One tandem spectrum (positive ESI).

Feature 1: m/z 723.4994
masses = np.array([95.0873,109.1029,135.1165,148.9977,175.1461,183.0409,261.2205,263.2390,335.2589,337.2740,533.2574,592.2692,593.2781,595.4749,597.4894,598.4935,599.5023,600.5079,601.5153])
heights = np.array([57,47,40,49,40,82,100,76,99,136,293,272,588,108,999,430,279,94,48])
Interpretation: Best ion formula, uncertain: C41H72O8P+. This scan alone may not settle the call. Observed at 10.8 min.
Chance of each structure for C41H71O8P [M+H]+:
  CCC=CCC=CCC=CCCCCCCCC(=O)OC(COC(=O)CCCCCCCC=CCC=CCCCCC)COP(=O)(O)OCC 34%
  CCC=CCC=CCC=CCCCCCCCCCC(=O)OC(COC(=O)CCCCCCCC=CCC=CCCC)COP(=O)(O)OCC 4%
  other 62%
Annotated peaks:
  135.1165 = C10H15+
  183.0409 = C5H12O5P+
  261.2205 = C18H29O+
  335.2589 = C21H35O3+
  337.2740 = C21H37O3+
  595.4749 = C39H63O4+
  597.4894 = C39H65O4+
  599.5023 = C39H67O4+

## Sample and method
Source given for the study: food metagenome
MS platform: maXis
Material: Thyme
Food category: food_source_plant
Extract: ethanol-water (19:1)
Setting: solid material, frozen
Method: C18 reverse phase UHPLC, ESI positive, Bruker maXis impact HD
Title: GFOP - Food - Beverage - Data set 1
MassIVE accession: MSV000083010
